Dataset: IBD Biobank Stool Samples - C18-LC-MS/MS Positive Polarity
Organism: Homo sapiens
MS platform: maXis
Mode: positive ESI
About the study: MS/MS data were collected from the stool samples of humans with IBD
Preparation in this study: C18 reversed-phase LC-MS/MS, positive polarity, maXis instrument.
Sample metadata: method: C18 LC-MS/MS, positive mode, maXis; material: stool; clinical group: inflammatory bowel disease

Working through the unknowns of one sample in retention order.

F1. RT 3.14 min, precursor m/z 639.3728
+++ (>50%)	343.1606 [C14H23N4O6+]; 468.2480 [C26H34N3O5+ loss of C9H17NO2]; 594.3372
++ (10-50%)	267.1723 [C17H21N3+•]; 295.1452; 299.1774 [C23H23+]; 301.1551; 332.1740 [C21H22N3O+]; 344.1707 [C19H24N2O4+•]; 345.1748 [C14H25N4O6+]; 466.2318 [C26H32N3O5+ loss of C9H19NO2]; 467.2340; 469.2445 [C27H35NO6+•]; 593.3241
Interpretation: Likely formula C35H50N4O7 ([M+H]+, ion C35H51N4O7+). Class: Tetrapyrroles and derivatives. This scan alone may not settle the call. Confidence 0.87.

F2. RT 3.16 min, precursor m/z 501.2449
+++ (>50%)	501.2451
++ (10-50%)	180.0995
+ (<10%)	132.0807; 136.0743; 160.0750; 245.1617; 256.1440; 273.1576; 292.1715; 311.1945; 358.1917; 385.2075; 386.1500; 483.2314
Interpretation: The ion is C26H38NaO8+. Another ion of the same compound would help confirm this.

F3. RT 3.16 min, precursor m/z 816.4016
+++ (>50%)	284.1384 [C16H18N3O2+]; 543.2880
++ (10-50%)	242.1492 [C11H20N3O3+]; 243.1360 [C14H17N3O+•]; 246.1225 [C13H16N3O2+]; 256.1428 [C15H18N3O+]; 260.1554 [C20H20+•]; 274.1181 [C14H16N3O3+]; 285.1438; 301.1603; 371.1697; 412.1971; 501.2407; 502.2386 [C23H32N7O6+]
Interpretation: Likely formula C41H53N9O9 ([M+H]+, ion C41H54N9O9+). Class: Polypeptides. This scan alone may not settle the call. Confidence 0.88.

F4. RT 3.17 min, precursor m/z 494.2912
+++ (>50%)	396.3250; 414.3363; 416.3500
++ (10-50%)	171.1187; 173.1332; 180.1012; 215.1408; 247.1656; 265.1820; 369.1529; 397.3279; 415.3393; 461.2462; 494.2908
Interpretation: Ion formula probably C27H44NO5S+. This scan alone may not settle the call.

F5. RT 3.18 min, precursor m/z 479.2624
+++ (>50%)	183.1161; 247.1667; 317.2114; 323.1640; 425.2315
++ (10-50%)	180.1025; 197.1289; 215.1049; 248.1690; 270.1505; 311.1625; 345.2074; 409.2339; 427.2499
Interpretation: The ion is C26H39O8+. This scan alone may not settle the call.

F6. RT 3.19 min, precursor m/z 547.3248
+++ (>50%)	298.1660 [C18H22N2O2+•]; 422.2422 [C25H32N3O3+ loss of C7H11NO]; 547.3249 [C32H43N4O4+ (precursor)]
++ (10-50%)	271.1428 [C16H19N2O2+]; 272.1508 [C16H20N2O2+•]; 273.1549; 297.1592 [C18H21N2O2+]; 299.1687; 420.2283 [C27H32O4+•]; 421.2321; 423.2493 [C25H33N3O3+•]; 545.3094
+ (<10%)	300.1719; 405.2147 [C25H29N2O3+ loss of C7H14N2O]
Interpretation: Likely formula C32H42N4O4 ([M+H]+, ion C32H43N4O4+). This scan alone may not settle the call. Confidence 0.71.

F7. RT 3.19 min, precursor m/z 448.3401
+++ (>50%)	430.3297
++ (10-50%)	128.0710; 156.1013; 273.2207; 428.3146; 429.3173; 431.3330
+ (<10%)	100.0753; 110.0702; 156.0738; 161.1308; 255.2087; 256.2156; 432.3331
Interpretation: Precursor loses H2O to 430.3297. Fragments with one fitting formula: 156.1013 C8H14NO2+, 100.0753 C5H10NO+. No formula scored well. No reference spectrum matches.

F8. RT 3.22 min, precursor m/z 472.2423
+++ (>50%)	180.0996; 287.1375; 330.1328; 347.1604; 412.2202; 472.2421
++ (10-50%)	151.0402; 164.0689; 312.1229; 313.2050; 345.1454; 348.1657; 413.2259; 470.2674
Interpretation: Precursor loses C2H4O2 to 412.2202. No formula scored well. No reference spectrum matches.

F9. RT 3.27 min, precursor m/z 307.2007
+++ (>50%)	122.0962 [C8H12N+ loss of C9H15NO3]; 182.1172 [C10H16NO2+ loss of C7H11NO]
++ (10-50%)	93.0594; 121.0881 [C8H11N+•]; 123.0131; 126.0934; 164.0707 [C9H10NO2+ loss of C8H17NO]; 164.1059 [C10H14NO+ loss of C7H13NO2]; 180.1039; 183.1199; 197.0449; 247.1808; 248.1811; 290.1298
Interpretation: Ion formula probably C17H27N2O3+. Confidence 0.54.

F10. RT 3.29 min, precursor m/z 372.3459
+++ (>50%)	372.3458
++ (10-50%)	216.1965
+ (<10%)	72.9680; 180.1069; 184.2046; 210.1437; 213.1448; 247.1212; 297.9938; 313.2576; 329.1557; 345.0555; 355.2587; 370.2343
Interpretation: Ion formula probably C22H46NO3+.

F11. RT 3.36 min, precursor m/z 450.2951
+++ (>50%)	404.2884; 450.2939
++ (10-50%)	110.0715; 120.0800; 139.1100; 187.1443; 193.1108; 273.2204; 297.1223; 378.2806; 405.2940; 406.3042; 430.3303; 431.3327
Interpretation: Ion formula probably C24H40N3O5+.

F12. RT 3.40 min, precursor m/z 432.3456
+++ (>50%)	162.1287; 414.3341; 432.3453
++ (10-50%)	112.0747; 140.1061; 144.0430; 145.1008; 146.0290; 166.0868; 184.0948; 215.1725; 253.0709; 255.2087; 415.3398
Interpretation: The ion is C27H46NO3+.

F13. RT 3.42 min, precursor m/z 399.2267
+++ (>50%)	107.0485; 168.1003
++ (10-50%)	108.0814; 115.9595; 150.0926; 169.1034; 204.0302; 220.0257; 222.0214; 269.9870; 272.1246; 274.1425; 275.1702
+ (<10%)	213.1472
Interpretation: Ion formula probably C23H31N2O4+.

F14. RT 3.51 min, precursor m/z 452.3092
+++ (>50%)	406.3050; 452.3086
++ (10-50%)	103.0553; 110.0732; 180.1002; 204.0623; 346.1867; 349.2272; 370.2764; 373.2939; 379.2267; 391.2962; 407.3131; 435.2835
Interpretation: Precursor loses NH3 to 435.2835. Ranked ion formulas (unconfirmed): C24H42N3O5+ 0.35. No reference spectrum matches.

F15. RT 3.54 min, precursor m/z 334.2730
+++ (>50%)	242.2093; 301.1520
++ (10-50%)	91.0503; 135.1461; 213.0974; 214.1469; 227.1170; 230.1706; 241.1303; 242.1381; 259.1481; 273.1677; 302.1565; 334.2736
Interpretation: Ion formula probably C21H36NO2+. Much of the strong signal is not assigned to this ion.

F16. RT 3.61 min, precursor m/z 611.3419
+++ (>50%)	168.1016 [C9H14NO2+]; 293.1858 [C16H25N2O3+]
++ (10-50%)	108.0809 [C7H10N+]; 150.0907 [C9H12NO+]; 166.0862 [C9H12NO2+]; 169.1043; 275.1736 [C16H23N2O2+]; 294.1881
+ (<10%)	148.0756 [C9H10NO+]; 151.0939; 233.1637 [C14H21N2O+]; 234.1705; 276.1755; 291.1693 [C16H23N2O3+]
Interpretation: Likely formula C33H46N4O7 ([M+H]+, ion C33H47N4O7+). Class: Tetrapyrroles and derivatives. Confidence 0.83.

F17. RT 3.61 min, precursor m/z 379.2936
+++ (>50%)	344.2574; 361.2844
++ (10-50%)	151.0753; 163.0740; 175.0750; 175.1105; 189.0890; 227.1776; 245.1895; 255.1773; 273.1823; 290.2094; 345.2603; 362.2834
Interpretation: Ion formula probably C22H39N2O3+. This scan alone may not settle the call.

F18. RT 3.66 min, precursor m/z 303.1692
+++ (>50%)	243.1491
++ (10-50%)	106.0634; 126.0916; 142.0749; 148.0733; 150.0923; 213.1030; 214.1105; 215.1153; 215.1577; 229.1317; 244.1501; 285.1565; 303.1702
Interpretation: Ion formula probably C17H23N2O3+.

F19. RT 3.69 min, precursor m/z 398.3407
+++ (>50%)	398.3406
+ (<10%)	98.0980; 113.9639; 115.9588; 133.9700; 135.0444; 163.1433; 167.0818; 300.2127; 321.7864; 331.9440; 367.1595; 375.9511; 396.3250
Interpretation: Ion formula probably C27H44NO+. This scan alone may not settle the call.

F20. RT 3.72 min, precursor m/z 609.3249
+++ (>50%)	168.1007 [C9H14NO2+]; 484.2459 [C31H34NO4+ loss of C2H11N3O3]
++ (10-50%)	150.0914 [C9H12NO+]; 166.0823 [C4H12N3O4+]; 180.1037; 293.1870 [C19H23N3+•]; 299.1386 [C17H19N2O3+]; 301.1514 [C14H23NO6+•]; 302.1608 [C17H22N2O3+•]; 317.1469; 343.1628; 361.1769 [C22H23N3O2+•]; 485.2393; 486.2598
Interpretation: Likely formula C33H44N4O7 ([M+H]+, ion C33H45N4O7+). This scan alone may not settle the call. Confidence 0.73.

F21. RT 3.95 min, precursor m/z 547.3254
+++ (>50%)	255.1485 [C16H19N2O+]; 422.2435
++ (10-50%)	420.2269 [C25H30N3O3+ loss of C7H13NO]; 421.2331; 423.2448; 424.2528; 547.3268 [C32H43N4O4+ (precursor)]
+ (<10%)	256.1522; 257.1644 [C16H21N2O+]; 271.1432 [C16H19N2O2+]; 348.2059 [C22H26N3O+ loss of C10H17NO3]; 362.2210 [C23H28N3O+ loss of C9H15NO3]; 377.2536; 378.2505
Interpretation: Likely formula C32H42N4O4 ([M+H]+, ion C32H43N4O4+). Class: Tetrapyrroles and derivatives. Confidence 0.77.

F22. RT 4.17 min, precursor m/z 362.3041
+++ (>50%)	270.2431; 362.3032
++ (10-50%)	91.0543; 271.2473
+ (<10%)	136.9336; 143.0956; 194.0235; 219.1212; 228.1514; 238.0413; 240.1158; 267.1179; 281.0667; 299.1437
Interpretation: The ion is C23H40NO2+.

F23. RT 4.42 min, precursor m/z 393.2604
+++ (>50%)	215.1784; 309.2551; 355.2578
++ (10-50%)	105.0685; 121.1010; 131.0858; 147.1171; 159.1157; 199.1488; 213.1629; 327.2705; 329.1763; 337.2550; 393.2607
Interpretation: Ion formula probably C21H38NaO5+. The call may need more than this one scan.

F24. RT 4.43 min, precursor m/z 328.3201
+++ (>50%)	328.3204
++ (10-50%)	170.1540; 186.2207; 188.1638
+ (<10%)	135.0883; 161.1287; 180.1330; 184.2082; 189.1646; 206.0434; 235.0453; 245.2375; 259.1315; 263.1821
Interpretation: The ion is C20H42NO2+.

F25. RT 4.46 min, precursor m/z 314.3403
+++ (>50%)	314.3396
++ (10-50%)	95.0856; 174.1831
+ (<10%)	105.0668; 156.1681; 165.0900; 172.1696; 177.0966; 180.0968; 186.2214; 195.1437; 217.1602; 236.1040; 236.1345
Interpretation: Fragments with one fitting formula: 95.0856 C7H11+. No formula scored well. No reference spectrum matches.

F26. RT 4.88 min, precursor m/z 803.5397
+++ (>50%)	413.2643 [C24H38NaO4+]
++ (10-50%)	409.1729; 413.3149; 414.2657; 437.1909 [C24H30NaO6+]
+ (<10%)	279.1107; 391.2441 [C21H36NaO5+]; 393.2648; 415.2768; 416.2759; 420.2452; 431.2697; 438.1970; 439.1957
Interpretation: Ion formula probably C48H76NaO8+. Confidence 0.61.

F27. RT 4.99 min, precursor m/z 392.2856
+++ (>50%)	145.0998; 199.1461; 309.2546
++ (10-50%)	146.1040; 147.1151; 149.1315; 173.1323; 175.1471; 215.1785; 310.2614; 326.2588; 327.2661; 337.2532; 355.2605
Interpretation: The ion is C24H39O4+. What was isolated is the M+1 isotope of that ion.

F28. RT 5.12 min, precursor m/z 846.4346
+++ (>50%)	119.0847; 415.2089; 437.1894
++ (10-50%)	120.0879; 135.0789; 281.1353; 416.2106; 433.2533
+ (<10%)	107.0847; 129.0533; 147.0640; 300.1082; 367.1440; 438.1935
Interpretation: Fragments with one fitting formula: 119.0847 C9H11+, 107.0847 C8H11+. No formula scored well. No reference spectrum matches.

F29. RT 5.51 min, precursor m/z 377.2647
+++ (>50%)	135.1164 [C10H15+]; 147.1172 [C11H15+]; 357.2770
++ (10-50%)	107.0847 [C8H11+]; 121.1002 [C9H13+]; 145.1000 [C11H13+]; 149.1308; 161.1325 [C12H17+]; 175.1467 [C13H19+]; 201.1619; 215.1779 [C16H23+ loss of C7H14O4]; 247.1687 [C16H23O2+ loss of C7H14O2]; 275.2006 [C18H27O2+ loss of C5H10O2]; 358.2798
Interpretation: Ion formula probably C23H37O4+. Confidence 0.79.
